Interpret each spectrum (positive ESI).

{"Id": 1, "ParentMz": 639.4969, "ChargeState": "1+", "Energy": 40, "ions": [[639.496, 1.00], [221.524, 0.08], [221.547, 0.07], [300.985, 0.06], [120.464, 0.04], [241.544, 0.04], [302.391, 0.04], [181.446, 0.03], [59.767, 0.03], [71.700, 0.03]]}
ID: Best ion formula, uncertain: C39H68NaO5+. Another ion of the same compound would help confirm this. It comes off at 35 s.

{"Id": 2, "ParentMz": 599.5041, "ChargeState": "1+", "Energy": 40, "ions": [[599.508, 1.00, "C39H67O4+ precursor"], [217.275, 0.68], [81.070, 0.46, "C6H9+"], [95.086, 0.43, "C7H11+"], [67.055, 0.32, "C5H7+"], [109.101, 0.20, "C8H13+"], [300.955, 0.15], [55.055, 0.14, "C4H7+"], [93.070, 0.12, "C7H9+"], [83.086, 0.11, "C6H11+"], [69.070, 0.11, "C5H9+"], [91.055, 0.11, "C7H7+"], [590.266, 0.10], [79.055, 0.09, "C6H7+"], [91.062, 0.09], [156.976, 0.09], [55.000, 0.08]]}
ID: Best ion formula, uncertain: C39H67O4+. Confidence 0.60. It comes off at 40 s.

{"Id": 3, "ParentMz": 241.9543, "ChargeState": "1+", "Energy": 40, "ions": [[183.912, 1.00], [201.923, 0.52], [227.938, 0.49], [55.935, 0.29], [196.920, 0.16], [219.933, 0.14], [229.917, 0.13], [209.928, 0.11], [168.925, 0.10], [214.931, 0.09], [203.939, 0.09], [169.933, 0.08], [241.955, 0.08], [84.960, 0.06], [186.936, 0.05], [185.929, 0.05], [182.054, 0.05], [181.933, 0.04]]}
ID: Reads as inorganic or metal-containing ion. Confidence 0.80. It comes off at 34 s.

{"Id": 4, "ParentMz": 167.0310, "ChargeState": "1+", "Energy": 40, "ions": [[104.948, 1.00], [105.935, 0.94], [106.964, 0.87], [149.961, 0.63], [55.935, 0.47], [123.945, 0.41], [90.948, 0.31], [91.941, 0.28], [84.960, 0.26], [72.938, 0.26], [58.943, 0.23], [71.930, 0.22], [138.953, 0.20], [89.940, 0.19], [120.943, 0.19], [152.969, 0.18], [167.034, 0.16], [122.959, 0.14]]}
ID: Reads as inorganic or metal-containing ion. Confidence 0.80. The spectrum may be mixed. It comes off at 42 s.

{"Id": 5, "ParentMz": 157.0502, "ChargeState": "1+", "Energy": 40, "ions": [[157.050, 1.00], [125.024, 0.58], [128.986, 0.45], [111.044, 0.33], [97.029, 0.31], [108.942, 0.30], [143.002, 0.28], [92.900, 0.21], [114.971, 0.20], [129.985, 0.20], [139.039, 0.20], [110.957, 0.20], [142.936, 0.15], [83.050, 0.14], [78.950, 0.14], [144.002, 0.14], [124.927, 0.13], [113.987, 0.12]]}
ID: The ion is C7H9O4+. The spectrum may be mixed. It comes off at 36 s.

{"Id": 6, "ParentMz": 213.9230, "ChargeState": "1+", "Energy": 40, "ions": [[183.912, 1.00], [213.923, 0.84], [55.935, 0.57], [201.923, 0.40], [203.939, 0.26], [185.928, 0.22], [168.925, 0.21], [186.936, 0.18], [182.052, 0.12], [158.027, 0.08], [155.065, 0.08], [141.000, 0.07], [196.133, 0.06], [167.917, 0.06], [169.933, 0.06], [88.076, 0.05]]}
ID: Reads as inorganic or metal-containing ion. Confidence 0.80. The spectrum may be mixed. It comes off at 41 s.

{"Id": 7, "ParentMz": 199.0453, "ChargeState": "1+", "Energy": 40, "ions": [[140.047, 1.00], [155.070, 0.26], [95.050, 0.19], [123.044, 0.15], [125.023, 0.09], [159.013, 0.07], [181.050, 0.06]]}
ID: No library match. Formula: undetermined. The spectrum may be mixed. It comes off at 38 s.

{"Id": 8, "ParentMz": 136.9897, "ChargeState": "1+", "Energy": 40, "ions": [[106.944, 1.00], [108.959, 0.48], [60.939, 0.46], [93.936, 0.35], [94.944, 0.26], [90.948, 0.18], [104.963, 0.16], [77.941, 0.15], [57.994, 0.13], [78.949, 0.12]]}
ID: Reads as inorganic or metal-containing ion. Confidence 0.80. It comes off at 35 s.

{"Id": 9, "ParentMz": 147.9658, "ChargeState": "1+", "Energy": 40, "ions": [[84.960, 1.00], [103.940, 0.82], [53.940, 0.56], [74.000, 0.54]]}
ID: Reads as inorganic or metal-containing ion. Confidence 0.80. The spectrum may be mixed. It comes off at 39 s.

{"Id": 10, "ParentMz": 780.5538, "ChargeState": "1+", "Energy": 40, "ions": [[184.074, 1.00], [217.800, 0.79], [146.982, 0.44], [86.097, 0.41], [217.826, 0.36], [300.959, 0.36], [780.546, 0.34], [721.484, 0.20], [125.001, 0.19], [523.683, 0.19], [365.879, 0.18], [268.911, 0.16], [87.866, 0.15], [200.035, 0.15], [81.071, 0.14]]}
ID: [M+H]+ of PC 36:5, C44H78NO8P. Much of the strong signal is not assigned to this ion. It comes off at 42 s.

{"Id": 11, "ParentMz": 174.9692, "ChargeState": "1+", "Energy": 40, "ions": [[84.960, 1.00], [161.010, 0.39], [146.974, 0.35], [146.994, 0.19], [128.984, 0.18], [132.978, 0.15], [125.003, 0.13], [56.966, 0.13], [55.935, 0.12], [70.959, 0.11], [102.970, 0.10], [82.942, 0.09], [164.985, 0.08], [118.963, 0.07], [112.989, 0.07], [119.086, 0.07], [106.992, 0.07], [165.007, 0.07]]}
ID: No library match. Formula: undetermined. Neutral losses: CO to 146.974. The spectrum may be mixed. It comes off at 39 s.

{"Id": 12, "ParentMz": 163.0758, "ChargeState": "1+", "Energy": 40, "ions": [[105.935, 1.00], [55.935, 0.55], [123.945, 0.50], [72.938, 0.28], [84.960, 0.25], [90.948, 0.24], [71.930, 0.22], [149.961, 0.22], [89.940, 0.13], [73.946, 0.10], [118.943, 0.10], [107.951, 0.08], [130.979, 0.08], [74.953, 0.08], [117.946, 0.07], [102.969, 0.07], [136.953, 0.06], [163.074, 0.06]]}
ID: Best ion formula, uncertain: C10H11O2+. Much of the strong signal is not assigned to this ion. The spectrum may be mixed. It comes off at 37 s.

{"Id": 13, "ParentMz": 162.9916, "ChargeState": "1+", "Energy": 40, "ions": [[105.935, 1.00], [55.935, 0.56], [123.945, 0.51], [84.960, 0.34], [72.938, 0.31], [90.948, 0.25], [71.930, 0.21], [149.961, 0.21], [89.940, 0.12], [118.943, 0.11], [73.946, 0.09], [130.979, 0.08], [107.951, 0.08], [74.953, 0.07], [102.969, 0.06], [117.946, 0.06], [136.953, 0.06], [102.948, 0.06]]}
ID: Reads as inorganic or metal-containing ion. Confidence 0.80. The spectrum may be mixed. It comes off at 42 s.

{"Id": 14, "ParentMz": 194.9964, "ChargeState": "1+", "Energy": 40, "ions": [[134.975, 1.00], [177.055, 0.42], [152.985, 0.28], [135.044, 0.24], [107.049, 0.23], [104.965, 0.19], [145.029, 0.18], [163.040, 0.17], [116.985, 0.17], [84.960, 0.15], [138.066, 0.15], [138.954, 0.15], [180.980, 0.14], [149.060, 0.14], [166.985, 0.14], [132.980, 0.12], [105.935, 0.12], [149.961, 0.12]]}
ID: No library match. Formula: undetermined. Neutral losses: C2H4O2 to 134.975. The spectrum may be mixed. It comes off at 37 s.

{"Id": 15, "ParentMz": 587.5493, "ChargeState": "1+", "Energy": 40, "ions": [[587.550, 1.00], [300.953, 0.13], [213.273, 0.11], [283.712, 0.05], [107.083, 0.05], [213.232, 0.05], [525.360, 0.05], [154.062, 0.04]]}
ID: The ion is C36H72N2NaO2+. Another ion of the same compound would help confirm this. It comes off at 39 s.

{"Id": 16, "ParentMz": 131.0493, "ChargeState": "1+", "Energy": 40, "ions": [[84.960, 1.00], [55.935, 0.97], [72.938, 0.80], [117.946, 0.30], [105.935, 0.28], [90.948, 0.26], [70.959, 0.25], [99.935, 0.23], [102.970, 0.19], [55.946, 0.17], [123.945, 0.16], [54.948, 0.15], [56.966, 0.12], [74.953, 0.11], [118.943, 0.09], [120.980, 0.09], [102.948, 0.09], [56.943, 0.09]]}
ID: Reads as inorganic or metal-containing ion. Confidence 0.80. The spectrum may be mixed. It comes off at 42 s.

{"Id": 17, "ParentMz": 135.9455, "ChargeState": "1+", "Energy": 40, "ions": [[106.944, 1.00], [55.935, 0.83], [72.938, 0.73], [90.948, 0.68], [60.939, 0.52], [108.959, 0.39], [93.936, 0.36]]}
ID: Reads as inorganic or metal-containing ion. Confidence 0.80. The spectrum may be mixed. It comes off at 38 s.

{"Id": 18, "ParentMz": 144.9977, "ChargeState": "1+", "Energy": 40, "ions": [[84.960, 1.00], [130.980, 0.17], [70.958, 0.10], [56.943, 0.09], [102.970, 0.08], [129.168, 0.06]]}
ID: Reads as inorganic or metal-containing ion. Confidence 0.65. The spectrum may be mixed. It comes off at 34 s.

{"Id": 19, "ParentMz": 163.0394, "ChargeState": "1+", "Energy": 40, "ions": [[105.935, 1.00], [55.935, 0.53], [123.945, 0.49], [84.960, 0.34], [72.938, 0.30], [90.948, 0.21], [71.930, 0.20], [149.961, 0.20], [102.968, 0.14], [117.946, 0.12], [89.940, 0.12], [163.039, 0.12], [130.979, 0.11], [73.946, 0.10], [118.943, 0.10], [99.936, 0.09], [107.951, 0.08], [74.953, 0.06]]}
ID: Reads as inorganic or metal-containing ion. Confidence 0.80. The spectrum may be mixed. It comes off at 34 s.

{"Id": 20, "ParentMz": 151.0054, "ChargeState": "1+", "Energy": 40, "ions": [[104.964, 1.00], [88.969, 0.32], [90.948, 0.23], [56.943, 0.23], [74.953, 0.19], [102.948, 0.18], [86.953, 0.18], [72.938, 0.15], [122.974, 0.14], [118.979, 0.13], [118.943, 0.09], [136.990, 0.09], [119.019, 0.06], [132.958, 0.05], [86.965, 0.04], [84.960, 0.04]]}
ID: Reads as inorganic or metal-containing ion. Confidence 0.80. The spectrum may be mixed. It comes off at 33 s.

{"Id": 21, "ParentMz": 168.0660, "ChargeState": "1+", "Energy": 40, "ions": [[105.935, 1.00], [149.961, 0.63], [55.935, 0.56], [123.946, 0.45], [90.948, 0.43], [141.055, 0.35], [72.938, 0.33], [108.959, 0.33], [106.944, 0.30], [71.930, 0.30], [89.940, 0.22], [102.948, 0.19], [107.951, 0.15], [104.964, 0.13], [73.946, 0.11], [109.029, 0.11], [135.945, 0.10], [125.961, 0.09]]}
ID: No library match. Formula: undetermined. Neutral losses: HCN to 141.055. Low-mass fragments fit 109.029 C6H5O2+. The spectrum may be mixed. It comes off at 39 s.

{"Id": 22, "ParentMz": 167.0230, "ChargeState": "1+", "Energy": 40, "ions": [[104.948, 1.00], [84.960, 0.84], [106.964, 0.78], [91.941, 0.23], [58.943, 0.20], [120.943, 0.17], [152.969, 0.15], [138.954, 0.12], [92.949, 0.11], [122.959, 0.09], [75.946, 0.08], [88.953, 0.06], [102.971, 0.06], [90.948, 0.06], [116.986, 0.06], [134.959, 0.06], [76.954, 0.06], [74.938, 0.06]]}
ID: Reads as inorganic or metal-containing ion. Confidence 0.80. The spectrum may be mixed. It comes off at 33 s.

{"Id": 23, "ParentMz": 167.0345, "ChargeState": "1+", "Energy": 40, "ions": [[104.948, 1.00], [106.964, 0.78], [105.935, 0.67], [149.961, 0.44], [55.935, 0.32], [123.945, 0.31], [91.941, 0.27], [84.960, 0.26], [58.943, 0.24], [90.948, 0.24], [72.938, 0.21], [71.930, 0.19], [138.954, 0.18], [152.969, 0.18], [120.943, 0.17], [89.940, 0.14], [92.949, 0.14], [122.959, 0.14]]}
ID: Reads as inorganic or metal-containing ion. Confidence 0.80. The spectrum may be mixed. It comes off at 43 s.

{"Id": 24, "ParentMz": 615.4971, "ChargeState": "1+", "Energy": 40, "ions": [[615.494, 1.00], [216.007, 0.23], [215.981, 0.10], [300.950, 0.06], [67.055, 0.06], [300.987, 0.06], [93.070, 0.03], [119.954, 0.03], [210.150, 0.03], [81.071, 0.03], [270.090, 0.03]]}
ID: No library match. Formula: undetermined. Low-mass fragments fit 93.070 C7H9+, 81.071 C6H9+, 67.055 C5H7+. It comes off at 43 s.

{"Id": 25, "ParentMz": 617.5147, "ChargeState": "1+", "Energy": 40, "ions": [[617.513, 1.00, "C39H69O5+ precursor"], [218.262, 0.25], [81.070, 0.24, "C6H9+"], [67.055, 0.20, "C5H7+"], [95.086, 0.18, "C7H11+"], [93.070, 0.13, "C7H9+"], [121.101, 0.10, "C9H13+"], [69.071, 0.10, "C5H9+"], [218.236, 0.10], [55.055, 0.09, "C4H7+"], [83.086, 0.08, "C6H11+"], [300.949, 0.07], [107.086, 0.07, "C8H11+"], [135.117, 0.07, "C10H15+"], [79.055, 0.06, "C6H7+"], [300.980, 0.05], [119.085, 0.05, "C9H11+"], [109.101, 0.05, "C8H13+"]]}
ID: Best ion formula, uncertain: C39H69O5+. Confidence 0.78. It comes off at 41 s.

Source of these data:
Organism: Triticum aestivum
Instrument: Thermo Q Exactive HF-X Orbitrap
Strain: Zhengmai 7698
Material: grain
Extract: 80% methanol
Method: positive polarity, C18
This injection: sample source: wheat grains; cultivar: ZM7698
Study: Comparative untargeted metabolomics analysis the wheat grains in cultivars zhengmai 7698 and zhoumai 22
